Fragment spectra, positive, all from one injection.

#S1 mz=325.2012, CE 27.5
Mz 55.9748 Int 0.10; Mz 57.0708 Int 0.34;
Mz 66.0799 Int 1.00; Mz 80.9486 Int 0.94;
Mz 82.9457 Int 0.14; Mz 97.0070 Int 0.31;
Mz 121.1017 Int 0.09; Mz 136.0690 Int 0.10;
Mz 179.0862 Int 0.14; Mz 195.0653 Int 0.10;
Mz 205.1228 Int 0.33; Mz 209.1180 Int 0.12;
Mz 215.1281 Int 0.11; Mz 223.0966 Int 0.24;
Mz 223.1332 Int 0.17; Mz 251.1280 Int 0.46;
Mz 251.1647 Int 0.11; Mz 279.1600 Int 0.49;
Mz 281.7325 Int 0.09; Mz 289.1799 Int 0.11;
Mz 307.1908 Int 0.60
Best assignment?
Tentative composition C18H29O5+. This spectrum alone may not be enough to confirm it. The spectrum may be mixed. RT 1.6 min.
Peak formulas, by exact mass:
- 307.1908 C18H27O4+ (H2O lost)
- 289.1799 C18H25O3+ (2 H2O lost)
- 279.1600 C16H23O4+ (C2H6O lost)
- 251.1647 C15H23O3+ (C3H6O2 lost)
- 251.1280 C14H19O4+ (C4H10O lost)
- 223.1332 C13H19O3+
- 223.0966 C12H15O4+
- 215.1281 C11H19O4+
- 209.1180 C12H17O3+
- 205.1228 C13H17O2+
- 195.0653 C10H11O4+
- 121.1017 C9H13+
- 57.0708 C4H9+

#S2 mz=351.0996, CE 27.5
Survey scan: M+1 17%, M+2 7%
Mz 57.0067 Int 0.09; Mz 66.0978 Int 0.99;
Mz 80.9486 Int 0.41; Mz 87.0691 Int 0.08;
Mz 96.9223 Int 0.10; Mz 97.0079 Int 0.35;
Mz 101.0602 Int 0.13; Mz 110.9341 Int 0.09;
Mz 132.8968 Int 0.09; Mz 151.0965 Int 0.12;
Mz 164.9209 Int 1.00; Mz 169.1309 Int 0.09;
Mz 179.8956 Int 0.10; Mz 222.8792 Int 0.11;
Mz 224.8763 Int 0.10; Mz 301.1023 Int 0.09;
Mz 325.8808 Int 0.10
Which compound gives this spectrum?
Ion formula C19H20KO4+; adduct and structure open. This ion alone may not settle the call. Some main peaks are unassigned, so the spectrum may be mixed. RT 1.6 min.

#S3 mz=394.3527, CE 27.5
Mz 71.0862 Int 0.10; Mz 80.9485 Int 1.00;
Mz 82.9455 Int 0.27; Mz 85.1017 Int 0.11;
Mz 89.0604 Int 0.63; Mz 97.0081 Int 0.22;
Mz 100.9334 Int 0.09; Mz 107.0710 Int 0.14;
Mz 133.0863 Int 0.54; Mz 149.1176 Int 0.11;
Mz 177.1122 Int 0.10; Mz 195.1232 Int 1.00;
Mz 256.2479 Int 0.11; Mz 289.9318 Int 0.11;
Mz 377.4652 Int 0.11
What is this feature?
C21H48NO5+; most likely C21H44O5 as [M+NH4]+. No structure assigned. Likely class: Organooxygen compounds. This scan alone may not settle the call. RT 1.6 min.
Peak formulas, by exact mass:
- 195.1232 C8H19O5+
- 149.1176 C7H17O3+
- 107.0710 C4H11O3+
- 85.1017 C6H13+
- 71.0862 C5H11+
Ranked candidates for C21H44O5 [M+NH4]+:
- 2-[2-[2-(2-tridecoxyethoxy)ethoxy]ethoxy]ethanol, CCCCCCCCCCCCCOCCOCCOCCOCCO (0.18)
- CCCCCCCCCCCC(C)OCCOCCOCCOCCO (in silico) (0.03)
- something else (0.79)

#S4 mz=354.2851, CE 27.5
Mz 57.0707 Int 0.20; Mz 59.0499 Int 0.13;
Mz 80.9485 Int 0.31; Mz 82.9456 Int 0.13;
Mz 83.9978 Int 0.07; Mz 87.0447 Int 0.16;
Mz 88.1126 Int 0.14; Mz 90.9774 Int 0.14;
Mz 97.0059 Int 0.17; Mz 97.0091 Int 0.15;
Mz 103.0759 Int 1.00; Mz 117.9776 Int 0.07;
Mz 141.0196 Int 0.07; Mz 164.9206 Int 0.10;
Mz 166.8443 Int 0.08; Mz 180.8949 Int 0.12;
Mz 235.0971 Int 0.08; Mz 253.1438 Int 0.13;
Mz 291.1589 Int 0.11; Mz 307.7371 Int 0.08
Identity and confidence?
[M+NH4]+ of C17H36O6; best candidate, uncertain: CCCCOCCOCCOCOCCOCCOCCCC. This scan alone may not settle the call. RT 1.6 min.
Peak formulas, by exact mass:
- 103.0759 C5H11O2+
- 87.0447 C4H7O2+
- 59.0499 C3H7O+
- 57.0707 C4H9+
Ranked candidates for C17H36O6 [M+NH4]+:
- CCCCOCCOCCOCOCCOCCOCCCC (0.56)
- something else (0.44)

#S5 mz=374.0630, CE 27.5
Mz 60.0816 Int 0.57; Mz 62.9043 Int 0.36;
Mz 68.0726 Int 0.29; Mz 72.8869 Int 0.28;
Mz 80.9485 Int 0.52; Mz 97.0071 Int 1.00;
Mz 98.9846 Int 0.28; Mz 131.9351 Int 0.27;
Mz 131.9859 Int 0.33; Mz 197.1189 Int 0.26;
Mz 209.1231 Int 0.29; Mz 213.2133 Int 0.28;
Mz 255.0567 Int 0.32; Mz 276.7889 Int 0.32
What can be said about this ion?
Likely inorganic or metal-containing ion. This scan alone may not settle the call. RT 1.6 min.

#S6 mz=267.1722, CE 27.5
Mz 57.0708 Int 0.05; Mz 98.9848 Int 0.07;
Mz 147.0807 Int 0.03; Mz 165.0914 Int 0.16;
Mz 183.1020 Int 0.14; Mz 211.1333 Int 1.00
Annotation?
Ion formula C12H28O4P+; adduct and structure open. This scan alone may not settle the call. Some main peaks are unassigned, so the spectrum may be mixed. The spectrum may be mixed. RT 1.7 min.

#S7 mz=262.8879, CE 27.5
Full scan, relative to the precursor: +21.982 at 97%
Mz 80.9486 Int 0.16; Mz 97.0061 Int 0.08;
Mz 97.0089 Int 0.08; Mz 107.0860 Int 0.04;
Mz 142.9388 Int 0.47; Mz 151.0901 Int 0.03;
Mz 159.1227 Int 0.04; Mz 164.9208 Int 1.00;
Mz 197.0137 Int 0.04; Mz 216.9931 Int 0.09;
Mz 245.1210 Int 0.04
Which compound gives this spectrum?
Likely inorganic or metal-containing ion. RT 1.7 min.

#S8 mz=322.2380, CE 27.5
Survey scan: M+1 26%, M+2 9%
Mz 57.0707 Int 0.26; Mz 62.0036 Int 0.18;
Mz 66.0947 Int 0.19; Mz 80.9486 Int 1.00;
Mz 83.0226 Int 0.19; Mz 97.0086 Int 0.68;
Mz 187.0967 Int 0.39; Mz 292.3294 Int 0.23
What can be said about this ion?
Tentative composition C19H32NO3+. This scan alone may not settle the call. Some main peaks are unassigned, so the spectrum may be mixed. RT 1.7 min.

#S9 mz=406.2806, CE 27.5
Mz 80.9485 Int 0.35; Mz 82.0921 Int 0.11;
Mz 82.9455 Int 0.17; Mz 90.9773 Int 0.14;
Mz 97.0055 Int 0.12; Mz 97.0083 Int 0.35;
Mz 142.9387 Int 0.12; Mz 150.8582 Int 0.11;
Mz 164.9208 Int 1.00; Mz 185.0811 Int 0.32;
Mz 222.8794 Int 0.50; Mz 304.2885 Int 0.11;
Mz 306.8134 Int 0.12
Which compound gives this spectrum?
Tentative composition C20H40NO7+. Some main peaks are unassigned, so the spectrum may be mixed. RT 1.7 min.

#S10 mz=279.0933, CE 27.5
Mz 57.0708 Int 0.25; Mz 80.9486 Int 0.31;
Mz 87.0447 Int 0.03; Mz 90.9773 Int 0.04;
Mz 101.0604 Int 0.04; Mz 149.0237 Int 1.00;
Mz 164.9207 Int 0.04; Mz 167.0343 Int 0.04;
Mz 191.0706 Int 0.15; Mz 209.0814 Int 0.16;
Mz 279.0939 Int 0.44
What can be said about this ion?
Tentative composition C18H16OP+. Some main peaks are unassigned, so the spectrum may be mixed. The spectrum may be mixed. RT 1.7 min.

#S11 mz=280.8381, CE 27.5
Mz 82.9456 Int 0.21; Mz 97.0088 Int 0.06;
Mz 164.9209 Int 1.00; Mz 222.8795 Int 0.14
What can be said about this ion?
Likely inorganic or metal-containing ion. RT 1.7 min.

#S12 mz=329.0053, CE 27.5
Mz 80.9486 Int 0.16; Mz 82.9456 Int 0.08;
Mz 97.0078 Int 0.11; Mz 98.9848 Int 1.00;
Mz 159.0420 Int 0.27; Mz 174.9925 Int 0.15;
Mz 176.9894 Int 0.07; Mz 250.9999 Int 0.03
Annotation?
Tentative composition C9H19Cl3O4P+. The selected precursor is its M+2 isotope peak. RT 1.7 min.

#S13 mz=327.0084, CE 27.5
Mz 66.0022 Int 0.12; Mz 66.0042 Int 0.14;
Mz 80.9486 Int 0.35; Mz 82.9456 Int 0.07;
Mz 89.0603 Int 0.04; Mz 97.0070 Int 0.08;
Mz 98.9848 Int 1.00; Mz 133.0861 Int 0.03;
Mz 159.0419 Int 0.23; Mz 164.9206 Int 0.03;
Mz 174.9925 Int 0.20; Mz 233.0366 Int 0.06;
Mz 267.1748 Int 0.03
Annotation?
Tentative composition C9H19Cl3O4P+. The spectrum may be mixed. RT 1.7 min.

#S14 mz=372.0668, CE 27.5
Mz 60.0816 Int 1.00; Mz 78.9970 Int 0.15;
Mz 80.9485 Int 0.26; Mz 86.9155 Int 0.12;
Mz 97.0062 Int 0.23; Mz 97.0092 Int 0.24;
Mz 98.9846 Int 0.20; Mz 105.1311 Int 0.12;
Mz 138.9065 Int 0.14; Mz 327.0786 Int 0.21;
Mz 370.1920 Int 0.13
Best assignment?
Likely inorganic or metal-containing ion. This scan alone may not settle the call. The spectrum may be mixed. RT 1.7 min.

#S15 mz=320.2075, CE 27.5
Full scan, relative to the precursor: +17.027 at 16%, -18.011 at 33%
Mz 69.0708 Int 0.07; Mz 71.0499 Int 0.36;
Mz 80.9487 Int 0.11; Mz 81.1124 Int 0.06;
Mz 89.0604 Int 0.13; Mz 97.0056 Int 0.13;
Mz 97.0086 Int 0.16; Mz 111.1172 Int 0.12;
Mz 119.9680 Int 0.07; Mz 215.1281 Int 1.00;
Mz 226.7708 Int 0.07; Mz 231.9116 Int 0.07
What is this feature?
[M+NH4]+ of C15H26O6, probably Tributyrin (C4:0), CCCC(=O)OCC(COC(=O)CCC)OC(=O)CCC. RT 1.7 min.
Peak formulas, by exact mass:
- 215.1281 C11H19O4+
- 111.1172 C8H15+
- 89.0604 C4H9O2+ from *OC(=O)CCC
- 71.0499 C4H7O+ from *C(=O)CCC
- 69.0708 C5H9+
Ranked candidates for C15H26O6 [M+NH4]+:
- Tributyrin (C4:0), CCCC(=O)OCC(COC(=O)CCC)OC(=O)CCC (0.77)
- 2,3-bis(2-methylpropanoyloxy)propyl 2-methylpropanoate, CC(C)C(=O)OCC(COC(=O)C(C)C)OC(=O)C(C)C (0.04)
- something else (0.19)

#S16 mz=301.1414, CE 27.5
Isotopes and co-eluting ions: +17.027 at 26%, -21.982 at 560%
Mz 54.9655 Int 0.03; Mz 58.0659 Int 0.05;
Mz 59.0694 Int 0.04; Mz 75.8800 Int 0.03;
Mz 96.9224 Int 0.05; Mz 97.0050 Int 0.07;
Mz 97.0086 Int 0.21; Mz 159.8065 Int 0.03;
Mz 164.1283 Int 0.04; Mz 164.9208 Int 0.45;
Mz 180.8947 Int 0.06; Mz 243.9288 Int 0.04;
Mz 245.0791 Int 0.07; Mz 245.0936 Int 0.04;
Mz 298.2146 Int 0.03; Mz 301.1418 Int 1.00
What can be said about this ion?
Ion formula C16H22NaO4+; adduct and structure open. This ion alone may not settle the call. RT 1.7 min.

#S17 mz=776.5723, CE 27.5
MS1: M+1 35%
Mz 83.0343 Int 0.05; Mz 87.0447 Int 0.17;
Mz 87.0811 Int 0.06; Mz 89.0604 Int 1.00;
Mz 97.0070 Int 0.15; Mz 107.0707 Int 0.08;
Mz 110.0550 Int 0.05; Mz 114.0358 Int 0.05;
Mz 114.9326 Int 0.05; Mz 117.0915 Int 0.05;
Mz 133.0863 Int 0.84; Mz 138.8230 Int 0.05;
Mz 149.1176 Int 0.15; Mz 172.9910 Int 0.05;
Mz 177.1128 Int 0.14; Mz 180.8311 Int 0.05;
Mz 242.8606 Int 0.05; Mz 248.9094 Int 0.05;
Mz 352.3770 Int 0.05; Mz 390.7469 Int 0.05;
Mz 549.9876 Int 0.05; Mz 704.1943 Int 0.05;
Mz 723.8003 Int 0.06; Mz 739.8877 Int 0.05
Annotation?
Tentative composition C38H82NO14+. RT 1.8 min.
Peak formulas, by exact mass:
- 177.1128 C8H17O4+
- 149.1176 C7H17O3+
- 133.0863 C6H13O3+
- 117.0915 C6H13O2+
- 107.0707 C4H11O3+
- 89.0604 C4H9O2+
- 87.0811 C5H11O+
- 87.0447 C4H7O2+
Ranked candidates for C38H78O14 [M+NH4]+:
- CCCCCCCCCCCCOCCOCCOCCOCCOCCOCCOCCOCCOCCOCCOCCOCCOCCO (0.42)
- something else (0.58)

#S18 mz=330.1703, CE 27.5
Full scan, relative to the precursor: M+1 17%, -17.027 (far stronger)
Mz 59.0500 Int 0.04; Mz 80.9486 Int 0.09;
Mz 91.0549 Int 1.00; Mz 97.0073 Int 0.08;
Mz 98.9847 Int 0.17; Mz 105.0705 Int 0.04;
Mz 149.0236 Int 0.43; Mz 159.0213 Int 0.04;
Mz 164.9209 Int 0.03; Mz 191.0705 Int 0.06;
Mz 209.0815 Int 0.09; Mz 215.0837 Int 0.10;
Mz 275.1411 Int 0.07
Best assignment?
[M+NH4]+ of C19H20O4; probably Benzyl butyl phthalate, CCCCOC(=O)c1ccccc1C(=O)OCc1ccccc1 or a near isomer. Likely class: Benzene and substituted derivatives. RT 1.8 min.
Peak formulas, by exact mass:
- 209.0815 C11H13O4+
- 191.0705 C11H11O3+
- 149.0236 C8H5O3+
- 105.0705 C8H9+
- 91.0549 C7H7+
Ranked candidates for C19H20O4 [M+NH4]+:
- Benzyl butyl phthalate, CCCCOC(=O)c1ccccc1C(=O)OCc1ccccc1 (0.80)
- something else (0.20)

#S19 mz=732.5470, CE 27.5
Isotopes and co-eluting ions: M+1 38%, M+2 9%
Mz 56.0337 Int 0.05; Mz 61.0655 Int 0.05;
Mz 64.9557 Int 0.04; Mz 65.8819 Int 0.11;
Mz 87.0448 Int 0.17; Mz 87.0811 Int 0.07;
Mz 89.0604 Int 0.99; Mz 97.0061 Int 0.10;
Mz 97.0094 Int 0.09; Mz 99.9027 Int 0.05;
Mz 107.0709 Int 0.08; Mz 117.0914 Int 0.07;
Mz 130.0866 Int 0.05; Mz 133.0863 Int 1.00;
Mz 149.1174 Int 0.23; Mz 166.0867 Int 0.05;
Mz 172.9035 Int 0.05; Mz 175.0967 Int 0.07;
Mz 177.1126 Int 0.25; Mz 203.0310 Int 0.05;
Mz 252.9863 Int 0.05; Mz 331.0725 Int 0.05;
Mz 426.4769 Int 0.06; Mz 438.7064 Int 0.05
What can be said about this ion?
C36H78NO13+; most likely C36H74O13 as [M+NH4]+. No structure assigned. Likely class: Organooxygen compounds. RT 1.8 min.
Peak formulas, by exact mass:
- 177.1126 C8H17O4+
- 175.0967 C8H15O4+
- 166.0867 C9H12NO2+
- 149.1174 C7H17O3+
- 133.0863 C6H13O3+
- 117.0914 C6H13O2+
- 107.0709 C4H11O3+
- 89.0604 C4H9O2+
- 87.0811 C5H11O+
- 87.0448 C4H7O2+
- 61.0655 C3H9O+
Ranked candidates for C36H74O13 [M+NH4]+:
- CCCCCCCCCCCCOCCOCCOCCOCCOCCOCCOCCOCCOCCOCCOCCOCCO (0.50)
- something else (0.50)

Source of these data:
Source: Homo sapiens
Mass spectrometer: Thermo Q Exactive Orbitrap
Preparation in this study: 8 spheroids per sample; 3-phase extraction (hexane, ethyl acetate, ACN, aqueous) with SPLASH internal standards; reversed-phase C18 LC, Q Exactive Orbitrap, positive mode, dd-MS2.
Run details: method: hexane phase; reversed phase C18; positive mode; material: Adipocyte spheroids; extract: hexane phase; strain: TERT-hWA; treatment: adipogenic differentiation cocktail; time: day 12
Study: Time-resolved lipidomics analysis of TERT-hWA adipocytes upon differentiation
